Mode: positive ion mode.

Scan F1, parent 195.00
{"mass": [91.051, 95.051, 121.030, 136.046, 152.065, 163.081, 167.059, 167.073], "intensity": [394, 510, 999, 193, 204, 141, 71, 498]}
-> Reads as inorganic or metal-containing ion. A better scan would help confirm this. RT 1164 s.

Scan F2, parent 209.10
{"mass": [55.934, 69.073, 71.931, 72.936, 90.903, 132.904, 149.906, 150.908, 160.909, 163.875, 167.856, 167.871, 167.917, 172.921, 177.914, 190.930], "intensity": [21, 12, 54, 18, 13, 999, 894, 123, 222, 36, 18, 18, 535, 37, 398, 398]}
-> Reads as inorganic or metal-containing ion. RT 1164 s.

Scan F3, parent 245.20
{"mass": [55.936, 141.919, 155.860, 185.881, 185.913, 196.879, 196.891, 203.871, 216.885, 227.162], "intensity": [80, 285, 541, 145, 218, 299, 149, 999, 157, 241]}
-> Reads as inorganic or metal-containing ion. A better scan would help confirm this. RT 1164 s.

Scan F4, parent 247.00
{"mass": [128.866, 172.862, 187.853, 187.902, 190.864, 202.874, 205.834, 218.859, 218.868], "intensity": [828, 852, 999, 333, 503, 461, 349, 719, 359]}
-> Reads as inorganic or metal-containing ion. A better scan would help confirm this. RT 1164 s.

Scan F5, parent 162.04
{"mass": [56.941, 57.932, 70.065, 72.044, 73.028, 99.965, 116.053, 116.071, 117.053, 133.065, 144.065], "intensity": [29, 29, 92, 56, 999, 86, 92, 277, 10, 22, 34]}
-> No formula scored well. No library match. RT 1164 s.

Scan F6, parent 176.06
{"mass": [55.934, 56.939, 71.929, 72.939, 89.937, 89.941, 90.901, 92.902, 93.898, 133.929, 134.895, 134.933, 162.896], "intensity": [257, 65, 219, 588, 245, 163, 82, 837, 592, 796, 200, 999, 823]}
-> Reads as inorganic or metal-containing ion. RT 1164 s.

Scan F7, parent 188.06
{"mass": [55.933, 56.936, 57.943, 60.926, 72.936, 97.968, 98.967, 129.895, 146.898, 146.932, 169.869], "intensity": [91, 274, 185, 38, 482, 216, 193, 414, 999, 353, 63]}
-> Reads as inorganic or metal-containing ion. RT 1165 s.

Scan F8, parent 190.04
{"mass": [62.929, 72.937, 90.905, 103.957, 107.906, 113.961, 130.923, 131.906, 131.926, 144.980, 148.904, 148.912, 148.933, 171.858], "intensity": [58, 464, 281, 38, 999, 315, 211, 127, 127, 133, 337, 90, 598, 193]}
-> Reads as inorganic or metal-containing ion. RT 1165 s.

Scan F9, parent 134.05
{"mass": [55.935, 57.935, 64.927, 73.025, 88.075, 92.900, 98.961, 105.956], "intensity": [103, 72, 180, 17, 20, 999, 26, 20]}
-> Reads as inorganic or metal-containing ion. RT 1165 s.

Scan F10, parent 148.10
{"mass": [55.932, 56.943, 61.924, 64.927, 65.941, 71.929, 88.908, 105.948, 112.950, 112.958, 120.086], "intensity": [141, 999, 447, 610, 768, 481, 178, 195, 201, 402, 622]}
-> Reads as inorganic or metal-containing ion. A better scan would help confirm this. RT 1165 s.

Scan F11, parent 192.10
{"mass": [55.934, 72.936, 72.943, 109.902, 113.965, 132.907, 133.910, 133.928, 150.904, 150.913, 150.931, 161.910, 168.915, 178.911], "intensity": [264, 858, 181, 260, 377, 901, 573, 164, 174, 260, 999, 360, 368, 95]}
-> Reads as inorganic or metal-containing ion. RT 1165 s.

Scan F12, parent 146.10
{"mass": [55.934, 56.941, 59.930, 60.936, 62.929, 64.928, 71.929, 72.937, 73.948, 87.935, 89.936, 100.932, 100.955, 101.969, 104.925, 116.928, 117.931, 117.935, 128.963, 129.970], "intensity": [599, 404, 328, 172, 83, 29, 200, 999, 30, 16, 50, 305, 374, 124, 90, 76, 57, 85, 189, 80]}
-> Reads as inorganic or metal-containing ion. RT 1165 s.

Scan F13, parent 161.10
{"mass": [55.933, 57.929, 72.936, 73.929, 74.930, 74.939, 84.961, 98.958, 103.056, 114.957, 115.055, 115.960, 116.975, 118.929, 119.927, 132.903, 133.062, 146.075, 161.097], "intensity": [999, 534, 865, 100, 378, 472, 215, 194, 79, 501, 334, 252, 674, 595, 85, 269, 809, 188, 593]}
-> Reads as inorganic or metal-containing ion. A better scan would help confirm this. RT 1165 s.

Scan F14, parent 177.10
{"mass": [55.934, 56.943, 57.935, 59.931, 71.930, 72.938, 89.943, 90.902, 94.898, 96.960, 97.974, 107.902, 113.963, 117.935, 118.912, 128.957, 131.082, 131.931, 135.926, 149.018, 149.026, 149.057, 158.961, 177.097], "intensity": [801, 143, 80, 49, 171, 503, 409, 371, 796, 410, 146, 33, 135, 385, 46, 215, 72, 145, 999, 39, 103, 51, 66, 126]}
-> Reads as inorganic or metal-containing ion. A better scan would help confirm this. RT 1166 s.

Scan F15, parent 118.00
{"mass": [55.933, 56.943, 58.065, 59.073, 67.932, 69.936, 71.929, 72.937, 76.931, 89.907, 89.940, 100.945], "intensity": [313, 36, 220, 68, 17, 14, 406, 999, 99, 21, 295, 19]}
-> Reads as inorganic or metal-containing ion. RT 1166 s.

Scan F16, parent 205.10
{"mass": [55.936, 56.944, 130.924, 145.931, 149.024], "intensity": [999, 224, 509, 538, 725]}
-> Reads as inorganic or metal-containing ion. A better scan would help confirm this. RT 1166 s.

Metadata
Instrument: ABI Sciex 5600 TripleTOF
Run type: standard
This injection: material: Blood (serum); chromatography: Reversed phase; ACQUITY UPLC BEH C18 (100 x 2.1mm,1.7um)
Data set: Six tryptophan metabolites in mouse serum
